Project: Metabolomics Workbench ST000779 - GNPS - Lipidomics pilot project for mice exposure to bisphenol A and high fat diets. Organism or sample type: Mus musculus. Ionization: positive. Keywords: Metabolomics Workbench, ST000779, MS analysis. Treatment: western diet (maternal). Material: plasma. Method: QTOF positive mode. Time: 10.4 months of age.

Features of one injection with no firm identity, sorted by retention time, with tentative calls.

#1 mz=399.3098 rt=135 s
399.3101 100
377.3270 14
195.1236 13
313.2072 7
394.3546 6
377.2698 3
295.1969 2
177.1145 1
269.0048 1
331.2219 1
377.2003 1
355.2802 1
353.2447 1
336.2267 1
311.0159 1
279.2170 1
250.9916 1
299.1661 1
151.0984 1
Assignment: Ion formula probably C21H44NaO5+. This ion alone may not settle the call.

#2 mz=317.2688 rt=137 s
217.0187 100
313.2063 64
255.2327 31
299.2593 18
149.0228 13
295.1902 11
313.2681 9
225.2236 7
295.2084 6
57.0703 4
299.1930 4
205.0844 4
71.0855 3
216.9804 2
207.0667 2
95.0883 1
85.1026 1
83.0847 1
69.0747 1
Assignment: Ion formula probably C18H37O4+. Some main peaks are unassigned, so the spectrum may be mixed.

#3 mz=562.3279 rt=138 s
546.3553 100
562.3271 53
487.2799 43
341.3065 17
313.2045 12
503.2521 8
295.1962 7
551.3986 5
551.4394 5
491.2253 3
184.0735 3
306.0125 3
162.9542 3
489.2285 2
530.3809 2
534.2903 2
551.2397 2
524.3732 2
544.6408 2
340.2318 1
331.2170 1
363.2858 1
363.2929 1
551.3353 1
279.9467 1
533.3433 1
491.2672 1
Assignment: Ion formula C26H54KNO7P+; adduct and structure open. This ion alone may not settle the call.

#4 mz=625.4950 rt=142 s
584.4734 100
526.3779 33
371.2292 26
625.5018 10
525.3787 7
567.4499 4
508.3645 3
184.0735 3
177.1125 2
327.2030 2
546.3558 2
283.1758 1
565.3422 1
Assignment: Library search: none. Tentative formulas, best first: C39H65N2O4+ (65% of fragment height).

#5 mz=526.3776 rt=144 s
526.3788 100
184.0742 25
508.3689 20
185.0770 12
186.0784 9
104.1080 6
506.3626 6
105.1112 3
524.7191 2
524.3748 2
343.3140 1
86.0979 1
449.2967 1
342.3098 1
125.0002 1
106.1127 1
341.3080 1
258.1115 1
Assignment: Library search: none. Formula: undetermined. Neutral losses: H2O to 508.3689. Fragments with one fitting formula: 104.1080 C5H14NO+.

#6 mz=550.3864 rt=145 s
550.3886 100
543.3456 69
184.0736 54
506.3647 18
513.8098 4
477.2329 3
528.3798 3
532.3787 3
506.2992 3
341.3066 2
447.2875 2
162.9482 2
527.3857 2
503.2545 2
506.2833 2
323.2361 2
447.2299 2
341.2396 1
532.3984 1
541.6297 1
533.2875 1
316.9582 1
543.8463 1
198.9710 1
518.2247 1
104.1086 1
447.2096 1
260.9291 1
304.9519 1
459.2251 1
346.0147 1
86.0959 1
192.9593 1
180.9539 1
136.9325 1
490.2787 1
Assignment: Ion C28H57NO7P+, likely [M+H]+ of C28H56NO7P; structure open. Class: Glycerophospholipids. Confidence 0.91.
Peak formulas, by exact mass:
184.0736 = C5H15NO4P+
506.3647 = C26H53NO6P+ loss of C2H4O
550.3886 = precursor

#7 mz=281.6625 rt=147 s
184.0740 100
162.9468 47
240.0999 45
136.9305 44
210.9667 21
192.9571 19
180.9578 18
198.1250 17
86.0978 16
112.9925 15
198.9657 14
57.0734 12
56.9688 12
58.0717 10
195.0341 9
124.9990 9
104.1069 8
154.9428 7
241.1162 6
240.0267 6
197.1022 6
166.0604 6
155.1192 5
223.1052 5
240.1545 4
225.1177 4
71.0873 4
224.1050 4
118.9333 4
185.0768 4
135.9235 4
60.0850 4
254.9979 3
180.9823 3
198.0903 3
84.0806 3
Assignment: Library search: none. Formula: undetermined.

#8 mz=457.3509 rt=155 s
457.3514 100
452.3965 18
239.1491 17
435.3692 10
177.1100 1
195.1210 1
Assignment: Ion C24H50NaO6+, likely [M+Na]+ of C24H50O6; structure open.

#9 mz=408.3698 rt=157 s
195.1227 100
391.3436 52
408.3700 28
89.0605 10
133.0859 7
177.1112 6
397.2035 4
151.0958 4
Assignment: Tentatively 2-[2-[2-(2-tetradecoxyethoxy)ethoxy]ethoxy]ethanol, CCCCCCCCCCCCCCOCCOCCOCCOCCO or a related isomer (C22H46O5, [M+NH4]+). Confidence 0.51.
Peak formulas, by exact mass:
195.1227 = C8H19O5+
391.3436 = C22H47O5+ loss of NH3
408.3700 = precursor
Structure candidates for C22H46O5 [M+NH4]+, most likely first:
2-[2-[2-(2-tetradecoxyethoxy)ethoxy]ethoxy]ethanol, CCCCCCCCCCCCCCOCCOCCOCCOCCO 0.51
other 0.49

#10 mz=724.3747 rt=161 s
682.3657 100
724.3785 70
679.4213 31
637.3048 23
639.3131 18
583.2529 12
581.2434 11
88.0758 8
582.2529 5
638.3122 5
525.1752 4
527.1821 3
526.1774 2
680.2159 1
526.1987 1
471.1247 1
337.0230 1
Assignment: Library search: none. Formula: undetermined. Neutral losses: C2H2O to 682.3657. Fragments with one fitting formula: 88.0758 C4H10NO+.

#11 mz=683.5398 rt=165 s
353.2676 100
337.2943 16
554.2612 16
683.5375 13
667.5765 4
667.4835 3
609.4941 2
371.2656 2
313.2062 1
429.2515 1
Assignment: Ion formula probably C38H76NaO8+. Confidence 0.81.

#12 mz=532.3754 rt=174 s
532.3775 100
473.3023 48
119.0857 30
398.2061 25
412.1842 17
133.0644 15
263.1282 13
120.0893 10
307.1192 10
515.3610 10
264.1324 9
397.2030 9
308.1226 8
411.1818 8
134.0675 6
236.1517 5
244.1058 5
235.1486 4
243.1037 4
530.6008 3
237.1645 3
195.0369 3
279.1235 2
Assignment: Ion formula probably C26H56NNaO6P+. This ion alone may not settle the call.

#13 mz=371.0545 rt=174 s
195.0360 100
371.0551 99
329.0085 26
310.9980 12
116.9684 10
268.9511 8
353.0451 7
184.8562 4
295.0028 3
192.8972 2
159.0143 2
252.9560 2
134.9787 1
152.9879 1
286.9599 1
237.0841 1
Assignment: Reads as metal adduct ion. Confidence 0.78.

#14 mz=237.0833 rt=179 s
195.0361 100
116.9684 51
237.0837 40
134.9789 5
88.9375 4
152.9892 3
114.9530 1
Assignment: Reads as calcium adduct ion (CaC8H21O3S+). Confidence 0.93.

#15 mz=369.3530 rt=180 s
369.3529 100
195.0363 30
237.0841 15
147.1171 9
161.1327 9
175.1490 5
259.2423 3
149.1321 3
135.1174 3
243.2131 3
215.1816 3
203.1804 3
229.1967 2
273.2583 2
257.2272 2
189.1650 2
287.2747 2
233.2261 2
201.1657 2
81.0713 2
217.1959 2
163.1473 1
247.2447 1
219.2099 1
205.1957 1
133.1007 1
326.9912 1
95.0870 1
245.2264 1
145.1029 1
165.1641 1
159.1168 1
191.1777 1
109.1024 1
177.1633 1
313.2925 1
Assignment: Ion formula probably C27H45+.

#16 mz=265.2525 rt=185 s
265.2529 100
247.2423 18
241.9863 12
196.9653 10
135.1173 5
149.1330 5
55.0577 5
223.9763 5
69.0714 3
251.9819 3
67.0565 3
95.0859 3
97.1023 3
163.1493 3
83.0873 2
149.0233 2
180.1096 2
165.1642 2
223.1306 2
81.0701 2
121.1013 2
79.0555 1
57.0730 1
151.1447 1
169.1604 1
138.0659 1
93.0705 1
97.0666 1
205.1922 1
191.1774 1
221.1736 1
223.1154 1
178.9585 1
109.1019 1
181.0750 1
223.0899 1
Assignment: Ion formula C18H33O+; adduct and structure open. May be an in-source fragment.
